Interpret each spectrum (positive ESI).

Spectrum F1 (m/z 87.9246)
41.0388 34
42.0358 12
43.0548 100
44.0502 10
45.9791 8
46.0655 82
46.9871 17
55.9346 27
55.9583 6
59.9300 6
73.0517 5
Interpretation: Not annotated.

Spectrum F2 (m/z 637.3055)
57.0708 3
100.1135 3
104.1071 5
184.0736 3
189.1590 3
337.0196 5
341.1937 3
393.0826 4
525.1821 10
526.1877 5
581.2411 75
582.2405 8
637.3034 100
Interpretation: Losses from the precursor: C4H8 to 581.2411. By mass alone: 104.1071 C5H14NO+. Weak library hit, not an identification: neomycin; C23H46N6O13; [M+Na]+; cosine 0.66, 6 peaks.

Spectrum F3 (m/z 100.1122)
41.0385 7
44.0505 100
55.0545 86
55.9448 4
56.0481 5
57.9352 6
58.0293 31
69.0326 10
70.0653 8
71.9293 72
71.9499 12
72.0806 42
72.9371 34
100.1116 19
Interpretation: C6H14N+; most likely C6H13N as [M+H]+. No structure assigned.

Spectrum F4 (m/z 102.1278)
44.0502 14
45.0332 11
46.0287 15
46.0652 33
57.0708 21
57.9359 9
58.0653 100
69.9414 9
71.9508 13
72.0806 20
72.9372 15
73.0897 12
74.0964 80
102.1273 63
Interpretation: Tentatively Triethylamine, CCN(CC)CC (C6H15N, [M+H]+). This spectrum alone may not be enough to confirm it.
Annotated peaks: 44.0502: C2H6N+ (loss of C4H10); 46.0652: C2H8N+ (loss of C4H8); 58.0653: C3H8N+ (loss of C3H8); 72.0806: C4H10N+ (loss of C2H6); 74.0964: C4H12N+ (loss of C2H4); 102.1273: C6H16N+ precursor
Chance of each structure for C6H15N [M+H]+: Triethylamine, CCN(CC)CC (54%); not listed (46%)

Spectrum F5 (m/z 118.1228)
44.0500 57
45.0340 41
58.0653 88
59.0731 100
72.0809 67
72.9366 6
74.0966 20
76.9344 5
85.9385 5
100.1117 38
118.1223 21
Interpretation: Likely N,N-Diethylethanolamine, CCN(CC)CCO (C6H15NO, [M+H]+).
Annotated peaks: 44.0500: C2H6N+ (loss of C4H10O); 45.0340: C2H5O+ (loss of C4H11N); 58.0653: C3H8N+ (loss of C3H8O); 72.0809: C4H10N+ (loss of C2H6O); 74.0966: C4H12N+ (loss of C2H4O); 100.1117: C6H14N+ (loss of H2O); 118.1223: C6H16NO+ precursor
Chance of each structure for C6H15NO [M+H]+: N,N-Diethylethanolamine, CCN(CC)CCO (80%); not listed (20%)

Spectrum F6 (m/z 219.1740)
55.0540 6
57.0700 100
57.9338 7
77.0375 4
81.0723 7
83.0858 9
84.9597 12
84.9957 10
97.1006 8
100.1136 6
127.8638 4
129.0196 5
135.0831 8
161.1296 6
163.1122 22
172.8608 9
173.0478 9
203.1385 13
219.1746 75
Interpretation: Tentative composition C15H23O+. This spectrum alone may not be enough to confirm it.
Annotated peaks: 55.0540: C4H7+; 57.0700: C4H9+; 77.0375: C6H5+; 83.0858: C6H11+; 97.1006: C7H13+; 163.1122: C11H15O+ (loss of C4H8); 219.1746: C15H23O+ precursor

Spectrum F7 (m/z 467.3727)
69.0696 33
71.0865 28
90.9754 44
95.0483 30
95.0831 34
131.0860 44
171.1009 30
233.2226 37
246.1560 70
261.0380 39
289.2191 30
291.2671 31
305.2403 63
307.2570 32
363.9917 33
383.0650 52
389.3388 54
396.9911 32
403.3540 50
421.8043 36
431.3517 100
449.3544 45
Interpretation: Tentative composition C28H51O5+.

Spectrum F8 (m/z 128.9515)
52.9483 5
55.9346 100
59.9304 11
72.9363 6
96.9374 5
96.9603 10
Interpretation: Reads as inorganic or metal-containing ion.

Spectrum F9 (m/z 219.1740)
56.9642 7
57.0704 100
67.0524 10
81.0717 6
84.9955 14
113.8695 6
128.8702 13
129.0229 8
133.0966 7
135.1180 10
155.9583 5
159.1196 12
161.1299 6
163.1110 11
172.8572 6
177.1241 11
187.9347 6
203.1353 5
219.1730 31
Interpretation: C15H23O+; most likely C15H22O as [M+H]+. No structure assigned.
Annotated peaks: 57.0704: C4H9+; 163.1110: C11H15O+ (loss of C4H8); 219.1730: C15H23O+ precursor

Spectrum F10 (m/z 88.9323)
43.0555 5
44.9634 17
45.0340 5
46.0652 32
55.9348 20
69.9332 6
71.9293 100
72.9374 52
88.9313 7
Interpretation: Reads as inorganic or metal-containing ion.

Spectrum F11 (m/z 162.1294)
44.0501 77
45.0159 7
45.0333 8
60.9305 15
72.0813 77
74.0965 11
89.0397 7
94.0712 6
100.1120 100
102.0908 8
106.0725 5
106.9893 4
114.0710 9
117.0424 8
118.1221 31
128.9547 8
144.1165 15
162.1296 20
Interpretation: By mass alone: 100.1120 C6H14N+, 74.0965 C4H12N+, 44.0501 C2H6N+.

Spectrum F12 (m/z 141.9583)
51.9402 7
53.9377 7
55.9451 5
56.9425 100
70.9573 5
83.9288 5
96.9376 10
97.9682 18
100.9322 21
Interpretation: Reads as inorganic or metal-containing ion.

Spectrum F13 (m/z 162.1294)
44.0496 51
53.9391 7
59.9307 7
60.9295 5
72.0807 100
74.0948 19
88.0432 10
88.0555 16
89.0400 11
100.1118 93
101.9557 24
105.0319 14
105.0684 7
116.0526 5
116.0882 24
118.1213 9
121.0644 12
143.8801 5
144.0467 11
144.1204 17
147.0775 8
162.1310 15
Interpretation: Losses from the precursor: C2H6O to 116.0882. By mass alone: 100.1118 C6H14N+, 72.0807 C4H10N+, 44.0496 C2H6N+.

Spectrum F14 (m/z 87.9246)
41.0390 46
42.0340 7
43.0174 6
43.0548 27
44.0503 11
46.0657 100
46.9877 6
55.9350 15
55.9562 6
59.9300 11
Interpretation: Losses from the precursor: CO to 59.9300.

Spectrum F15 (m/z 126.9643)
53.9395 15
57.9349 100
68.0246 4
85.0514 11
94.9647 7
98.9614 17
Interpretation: Reads as inorganic or metal-containing ion.

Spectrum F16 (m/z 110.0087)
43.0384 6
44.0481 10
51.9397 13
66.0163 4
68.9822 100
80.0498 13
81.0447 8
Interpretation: No annotation.

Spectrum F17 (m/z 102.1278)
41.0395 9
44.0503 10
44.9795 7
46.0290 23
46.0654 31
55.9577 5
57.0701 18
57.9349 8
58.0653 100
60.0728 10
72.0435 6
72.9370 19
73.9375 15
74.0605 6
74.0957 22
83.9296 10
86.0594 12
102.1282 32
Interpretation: Tentative composition C6H16N+. This spectrum alone may not be enough to confirm it.
Annotated peaks: 41.0395: C3H5+ (loss of C3H11N); 44.0503: C2H6N+ (loss of C4H10); 46.0654: C2H8N+ (loss of C4H8); 57.0701: C4H9+ (loss of C2H7N); 58.0653: C3H8N+ (loss of C3H8); 74.0957: C4H12N+ (loss of C2H4); 102.1282: C6H16N+ precursor
Chance of each structure for C6H15N [M+H]+: Triethylamine, CCN(CC)CC (38%); not listed (62%)

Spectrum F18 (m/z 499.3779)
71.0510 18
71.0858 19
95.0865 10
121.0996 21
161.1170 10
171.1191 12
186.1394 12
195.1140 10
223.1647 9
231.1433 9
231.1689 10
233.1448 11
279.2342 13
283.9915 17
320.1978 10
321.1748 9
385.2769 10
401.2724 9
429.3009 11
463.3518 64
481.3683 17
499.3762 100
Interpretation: Losses from the precursor: H2O to 481.3683. By mass alone: 71.0858 C5H11+.

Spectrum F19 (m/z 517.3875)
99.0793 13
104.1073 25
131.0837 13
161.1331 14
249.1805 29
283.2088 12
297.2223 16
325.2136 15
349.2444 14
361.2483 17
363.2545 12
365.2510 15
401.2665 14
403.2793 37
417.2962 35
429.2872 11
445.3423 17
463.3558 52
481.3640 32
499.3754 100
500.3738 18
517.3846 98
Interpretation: Tentative composition C32H53O5+.

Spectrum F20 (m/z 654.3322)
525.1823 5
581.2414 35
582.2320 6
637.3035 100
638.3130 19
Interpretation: Tentative composition C33H54NO8P2+. This spectrum alone may not be enough to confirm it.
Annotated peaks: 525.1823: C25H35O8P2+; 581.2414: C29H43O8P2+ (loss of C4H11N); 637.3035: C33H51O8P2+ (loss of NH3); 638.3130: C33H52O8P2+•
Chance of each structure for C33H50O8P2 [M+NH4]+: CC(C)(C)c1ccc(OP2(=O)OCC3(CO2)COP(=O)(Oc2ccc(C(C)(C)C)cc2C(C)(C)C)OC3)c(C(C)(C)C)c1 (30%); not listed (70%)

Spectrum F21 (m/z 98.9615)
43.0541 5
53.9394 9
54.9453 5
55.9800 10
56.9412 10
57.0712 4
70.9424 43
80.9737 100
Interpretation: Reads as inorganic or metal-containing ion.

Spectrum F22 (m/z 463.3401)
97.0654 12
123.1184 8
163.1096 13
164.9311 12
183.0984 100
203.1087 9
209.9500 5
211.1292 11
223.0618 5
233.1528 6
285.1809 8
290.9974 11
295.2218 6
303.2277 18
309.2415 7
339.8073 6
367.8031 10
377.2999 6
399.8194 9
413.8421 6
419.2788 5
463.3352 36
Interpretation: Tentative composition C28H47O5+. Some main peaks are unassigned, so the spectrum may be mixed.

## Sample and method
Source: Homo sapiens
Mass spectrometer: 6545 Q-TOF LC/MS
Title: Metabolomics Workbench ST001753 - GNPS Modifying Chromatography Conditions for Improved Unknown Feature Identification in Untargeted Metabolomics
